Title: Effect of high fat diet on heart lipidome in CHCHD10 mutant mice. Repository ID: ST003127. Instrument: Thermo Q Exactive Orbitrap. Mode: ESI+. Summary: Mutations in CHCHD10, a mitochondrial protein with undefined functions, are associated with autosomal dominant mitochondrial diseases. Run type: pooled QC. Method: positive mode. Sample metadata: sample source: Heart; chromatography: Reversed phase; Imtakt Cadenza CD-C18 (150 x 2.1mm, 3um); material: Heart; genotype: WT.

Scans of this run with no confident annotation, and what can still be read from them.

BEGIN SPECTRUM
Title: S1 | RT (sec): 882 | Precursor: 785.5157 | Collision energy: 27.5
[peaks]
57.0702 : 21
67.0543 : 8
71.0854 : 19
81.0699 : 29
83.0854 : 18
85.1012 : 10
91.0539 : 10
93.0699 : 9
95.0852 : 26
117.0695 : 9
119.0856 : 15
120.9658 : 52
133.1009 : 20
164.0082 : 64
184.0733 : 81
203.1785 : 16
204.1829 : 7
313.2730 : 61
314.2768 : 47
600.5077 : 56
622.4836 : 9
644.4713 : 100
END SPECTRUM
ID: Ion formula C42H75NO10P+; adduct and structure open. What was isolated is the M+1 isotope of that ion. The spectrum may be mixed.

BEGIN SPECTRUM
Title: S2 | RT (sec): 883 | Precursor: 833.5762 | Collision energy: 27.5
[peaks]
60.0810 : 1
86.0964 : 6 C5H12N+
87.0999 : 1
104.1069 : 1
124.9997 : 1
184.0732 : 100
185.0767 : 26
186.0776 : 18
187.0805 : 2
649.5211 : 1
END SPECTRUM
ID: Best ion formula, uncertain: C47H82N2O8P+. This ion alone may not settle the call. (p = 0.62)

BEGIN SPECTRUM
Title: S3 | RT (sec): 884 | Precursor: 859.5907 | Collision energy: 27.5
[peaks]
57.0702 : 2
67.0544 : 3
71.0856 : 2
81.0700 : 7 C6H9+
83.0855 : 2
86.0964 : 8 C5H12N+
95.0856 : 6 C7H11+
105.0699 : 2
109.1012 : 2
121.1011 : 2
123.1168 : 2
184.0732 : 100
185.0768 : 30
186.0776 : 16
207.9979 : 7
283.0185 : 32
284.0219 : 10
285.0237 : 9
313.2734 : 12 C19H37O3+
577.5082 : 3
599.4997 : 6
675.5342 : 2
END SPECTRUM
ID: Best ion formula, uncertain: C49H84N2O8P+. This ion alone may not settle the call. (p = 0.67) The spectrum may be mixed.

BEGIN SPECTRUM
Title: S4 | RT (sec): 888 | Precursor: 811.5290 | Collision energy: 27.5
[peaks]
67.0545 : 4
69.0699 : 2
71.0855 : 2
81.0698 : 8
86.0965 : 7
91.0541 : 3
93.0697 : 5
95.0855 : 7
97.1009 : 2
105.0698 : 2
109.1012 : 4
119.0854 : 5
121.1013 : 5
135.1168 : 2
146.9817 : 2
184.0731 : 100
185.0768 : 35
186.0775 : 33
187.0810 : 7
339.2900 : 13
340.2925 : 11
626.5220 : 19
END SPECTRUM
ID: Lipid PS 38:5 (C44H76NO10P, [M+H]+); chains and positions are not fixed. What was isolated is the M+1 isotope of that ion. (p = 0.92)

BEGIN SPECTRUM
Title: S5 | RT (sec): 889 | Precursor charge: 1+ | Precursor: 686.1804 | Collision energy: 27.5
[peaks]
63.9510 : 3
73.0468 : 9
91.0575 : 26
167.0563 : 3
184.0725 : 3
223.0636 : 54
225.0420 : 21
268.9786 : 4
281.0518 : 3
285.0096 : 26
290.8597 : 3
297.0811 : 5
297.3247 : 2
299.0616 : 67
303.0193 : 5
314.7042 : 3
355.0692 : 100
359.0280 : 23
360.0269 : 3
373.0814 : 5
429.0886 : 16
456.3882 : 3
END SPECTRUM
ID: Likely siloxane background ion. (p = 0.95)

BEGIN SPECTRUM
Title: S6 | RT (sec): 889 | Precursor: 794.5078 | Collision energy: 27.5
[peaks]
60.0810 : 1
86.0963 : 6 C5H12N+
124.9997 : 2
162.9553 : 2
184.0731 : 100
185.0766 : 21
186.0775 : 7
END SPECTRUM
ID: Tentatively PE-NMe(16:0/20:3(8Z,11Z,14Z)), CCCCCC=CCC=CCC=CCCCCCCC(=O)OC(COC(=O)CCCCCCCCCCCCCCC)COP(=O)(O)OCCNC or a related isomer (C42H78NO8P, [M+K]+). This ion alone may not settle the call. (p = 0.52) The spectrum may be mixed.

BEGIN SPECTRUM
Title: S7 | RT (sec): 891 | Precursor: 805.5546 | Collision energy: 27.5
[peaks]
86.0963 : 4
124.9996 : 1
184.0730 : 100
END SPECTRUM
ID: Lipid PC 38:7 (C46H78NO8P, [M+H]+); chains and positions are not fixed. What was isolated is the M+1 isotope of that ion. (p = 0.92)

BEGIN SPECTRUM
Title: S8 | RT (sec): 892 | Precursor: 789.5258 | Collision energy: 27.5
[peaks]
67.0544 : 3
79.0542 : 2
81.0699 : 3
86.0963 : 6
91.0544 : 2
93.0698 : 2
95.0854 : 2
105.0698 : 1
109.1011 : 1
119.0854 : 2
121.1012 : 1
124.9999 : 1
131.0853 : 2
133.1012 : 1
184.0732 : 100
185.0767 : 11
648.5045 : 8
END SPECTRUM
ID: Ion formula C45H75NO8P+; adduct and structure open. What was isolated is the M+1 isotope of that ion. (p = 0.98) The spectrum may be mixed.

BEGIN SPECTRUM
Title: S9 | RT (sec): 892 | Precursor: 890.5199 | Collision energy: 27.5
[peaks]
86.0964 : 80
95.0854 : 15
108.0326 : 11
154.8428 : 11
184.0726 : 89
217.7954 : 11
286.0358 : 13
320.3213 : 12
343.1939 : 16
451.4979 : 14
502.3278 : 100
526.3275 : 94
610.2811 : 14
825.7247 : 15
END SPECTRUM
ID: Low-mass fragments fit 95.0854 C7H11+, 86.0964 C5H12N+. No confident formula. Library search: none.

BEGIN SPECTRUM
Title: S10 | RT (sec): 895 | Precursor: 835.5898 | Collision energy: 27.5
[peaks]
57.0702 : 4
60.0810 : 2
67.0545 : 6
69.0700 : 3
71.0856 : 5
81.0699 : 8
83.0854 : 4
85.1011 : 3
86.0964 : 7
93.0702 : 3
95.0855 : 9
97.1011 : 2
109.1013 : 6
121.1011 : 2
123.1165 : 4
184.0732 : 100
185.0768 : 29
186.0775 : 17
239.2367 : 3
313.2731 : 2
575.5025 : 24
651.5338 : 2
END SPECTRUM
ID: A weak lead: PC 36:2;O3, C44H84NO11P, [M+H]+. What was isolated is the M+1 isotope of that ion. (p = 0.70) The spectrum may be mixed.

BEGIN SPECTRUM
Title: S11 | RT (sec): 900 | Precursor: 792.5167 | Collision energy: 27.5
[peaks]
67.0543 : 1
79.0543 : 1
81.0698 : 2
86.0963 : 4
88.0394 : 1
91.0541 : 1
93.0699 : 2
95.0854 : 1
119.0852 : 1
124.9997 : 2
131.0853 : 1
184.0731 : 100
310.2734 : 3
385.2729 : 5 C25H37O3+
END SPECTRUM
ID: A weak lead: PC 36:7;O, C44H74NO9P, [M+H]+. (p = 0.66) The spectrum may be mixed.

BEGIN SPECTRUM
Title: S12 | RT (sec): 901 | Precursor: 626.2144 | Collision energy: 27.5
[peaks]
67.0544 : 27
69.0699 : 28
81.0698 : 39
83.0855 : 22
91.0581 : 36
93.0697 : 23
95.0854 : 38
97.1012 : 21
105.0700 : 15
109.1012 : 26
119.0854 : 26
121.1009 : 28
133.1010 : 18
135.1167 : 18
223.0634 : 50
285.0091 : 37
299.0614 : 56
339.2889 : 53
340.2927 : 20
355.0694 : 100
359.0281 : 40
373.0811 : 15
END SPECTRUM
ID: Likely siloxane background ion. This scan alone may not settle the call. (p = 0.93) The spectrum may be mixed.

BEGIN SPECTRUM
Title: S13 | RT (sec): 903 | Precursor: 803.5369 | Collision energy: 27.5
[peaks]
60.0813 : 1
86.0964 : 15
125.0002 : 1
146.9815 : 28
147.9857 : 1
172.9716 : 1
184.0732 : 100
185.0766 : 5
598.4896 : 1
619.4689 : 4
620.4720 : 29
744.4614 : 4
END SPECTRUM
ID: Ion formula C44H78NNaO8P+; adduct and structure open. What was isolated is the M+1 isotope of that ion. (p = 0.96)

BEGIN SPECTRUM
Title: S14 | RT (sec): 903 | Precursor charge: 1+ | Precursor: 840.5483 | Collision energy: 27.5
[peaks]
53.9886 : 3
67.0545 : 5 C5H7+
79.0540 : 4
81.0701 : 4
86.0965 : 33 C5H12N+
91.0540 : 3
95.0854 : 5 C7H11+
99.9029 : 3
135.8564 : 3
146.9816 : 54 C2H5NaO4P+
184.0732 : 100
207.9920 : 4
244.1787 : 4
339.2906 : 4
385.2734 : 4 C25H37O3+
418.6776 : 4
635.4991 : 6
657.4840 : 80
781.4706 : 5
END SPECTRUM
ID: Best ion formula, uncertain: C47H80NNaO8P+. (p = 0.77)

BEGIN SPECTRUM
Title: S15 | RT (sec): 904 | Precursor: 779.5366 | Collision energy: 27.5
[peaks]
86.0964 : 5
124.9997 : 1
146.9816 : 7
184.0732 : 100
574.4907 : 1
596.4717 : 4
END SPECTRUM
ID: Ion formula C42H78NNaO8P+; adduct and structure open. What was isolated is the M+1 isotope of that ion. (p = 0.92)

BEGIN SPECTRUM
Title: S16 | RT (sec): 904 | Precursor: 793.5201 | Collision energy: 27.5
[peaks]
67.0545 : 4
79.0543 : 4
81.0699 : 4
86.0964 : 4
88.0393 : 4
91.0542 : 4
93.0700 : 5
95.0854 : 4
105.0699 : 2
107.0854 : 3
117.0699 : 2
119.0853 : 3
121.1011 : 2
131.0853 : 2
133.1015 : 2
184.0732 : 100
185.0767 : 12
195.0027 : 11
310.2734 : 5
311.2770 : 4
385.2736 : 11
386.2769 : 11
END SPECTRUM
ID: A weak lead: PS O-38:7, C44H74NO9P, [M+H]+. What was isolated is the M+1 isotope of that ion. (p = 0.69) The spectrum may be mixed.

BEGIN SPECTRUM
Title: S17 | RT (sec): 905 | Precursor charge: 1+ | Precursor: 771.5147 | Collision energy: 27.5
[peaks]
57.0702 : 17 C4H9+
67.0543 : 9 C5H7+
71.0855 : 16 C5H11+
81.0699 : 25 C6H9+
83.0857 : 7 C6H11+
85.1011 : 16 C6H13+
91.0541 : 9 C7H7+
93.0699 : 9 C7H9+
95.0855 : 31 C7H11+
97.1006 : 6 C7H13+
105.0702 : 6 C8H9+
107.0855 : 6 C8H11+
109.1011 : 15 C8H13+
119.0855 : 7 C9H11+
121.1005 : 5 C9H13+
133.1011 : 9 C10H13+
184.0735 : 19
203.1785 : 15 C15H23+
239.2358 : 7 C16H31O+
269.2259 : 9 C20H29+
313.2735 : 100 C19H37O3+
599.5029 : 33 C39H67O4+
END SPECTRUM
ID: C42H76O10P+; most likely C42H75O10P as [M+H]+. No structure assigned. (p = 0.89)

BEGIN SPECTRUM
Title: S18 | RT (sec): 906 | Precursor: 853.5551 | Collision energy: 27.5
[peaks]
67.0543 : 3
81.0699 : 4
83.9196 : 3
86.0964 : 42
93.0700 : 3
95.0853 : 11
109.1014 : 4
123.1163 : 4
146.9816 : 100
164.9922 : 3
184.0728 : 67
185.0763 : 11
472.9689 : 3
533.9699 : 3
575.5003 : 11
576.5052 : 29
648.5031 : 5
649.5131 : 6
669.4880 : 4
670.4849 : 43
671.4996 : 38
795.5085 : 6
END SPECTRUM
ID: Low-mass fragments fit 95.0853 C7H11+, 86.0964 C5H12N+. No confident formula. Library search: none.

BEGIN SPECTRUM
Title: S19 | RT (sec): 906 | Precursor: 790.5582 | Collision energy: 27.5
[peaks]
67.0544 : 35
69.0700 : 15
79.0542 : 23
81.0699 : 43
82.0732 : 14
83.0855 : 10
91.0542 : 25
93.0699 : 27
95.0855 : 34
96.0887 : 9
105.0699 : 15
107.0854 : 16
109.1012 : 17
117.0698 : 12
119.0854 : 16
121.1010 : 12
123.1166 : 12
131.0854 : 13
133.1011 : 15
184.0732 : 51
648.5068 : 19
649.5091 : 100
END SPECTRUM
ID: Low-mass fragments fit 133.1011 C10H13+, 131.0854 C10H11+, 123.1166 C9H15+, 121.1010 C9H13+, 119.0854 C9H11+, 117.0698 C9H9+, 109.1012 C8H13+, 107.0854 C8H11+, 105.0699 C8H9+, 95.0855 C7H11+, 93.0699 C7H9+, 91.0542 C7H7+, 83.0855 C6H11+, 81.0699 C6H9+, 79.0542 C6H7+, 69.0700 C5H9+, 67.0544 C5H7+. No confident formula. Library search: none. The spectrum may be mixed.

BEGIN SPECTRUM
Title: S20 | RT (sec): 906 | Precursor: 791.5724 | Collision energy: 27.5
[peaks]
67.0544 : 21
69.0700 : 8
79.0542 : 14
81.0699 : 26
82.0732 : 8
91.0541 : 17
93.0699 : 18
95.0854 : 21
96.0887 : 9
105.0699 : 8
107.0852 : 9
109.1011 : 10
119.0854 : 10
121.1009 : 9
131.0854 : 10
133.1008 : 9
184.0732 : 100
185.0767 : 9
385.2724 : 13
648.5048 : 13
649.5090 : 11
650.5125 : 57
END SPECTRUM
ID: Low-mass fragments fit 133.1008 C10H13+, 131.0854 C10H11+, 121.1009 C9H13+, 119.0854 C9H11+, 109.1011 C8H13+, 107.0852 C8H11+, 105.0699 C8H9+, 95.0854 C7H11+, 93.0699 C7H9+, 91.0541 C7H7+, 81.0699 C6H9+, 79.0542 C6H7+, 69.0700 C5H9+, 67.0544 C5H7+. No confident formula. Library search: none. The spectrum may be mixed.

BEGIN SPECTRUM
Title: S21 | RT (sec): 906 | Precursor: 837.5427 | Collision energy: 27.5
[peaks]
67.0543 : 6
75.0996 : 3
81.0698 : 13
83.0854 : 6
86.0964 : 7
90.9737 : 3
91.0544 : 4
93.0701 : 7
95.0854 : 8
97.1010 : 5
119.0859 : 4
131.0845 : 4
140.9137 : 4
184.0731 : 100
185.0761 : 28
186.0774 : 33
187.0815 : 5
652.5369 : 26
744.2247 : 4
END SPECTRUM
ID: Low-mass fragments fit 95.0854 C7H11+, 93.0701 C7H9+, 86.0964 C5H12N+, 83.0854 C6H11+, 81.0698 C6H9+, 67.0543 C5H7+. No confident formula. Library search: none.

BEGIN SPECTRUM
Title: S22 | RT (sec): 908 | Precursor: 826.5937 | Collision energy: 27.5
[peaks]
81.0698 : 1
86.0964 : 5 C5H12N+
136.9400 : 11
161.9718 : 7
179.9820 : 61
184.0731 : 100
185.0762 : 2
337.2021 : 1
367.1934 : 6
455.1859 : 3
473.1971 : 16
643.4680 : 4
647.5035 : 2
685.4603 : 2
783.4348 : 6
END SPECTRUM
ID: Likely the lipid PC 38:4;O (C46H84NO9P, [M+H]+). This scan alone may not settle the call. (p = 0.74) The spectrum may be mixed.
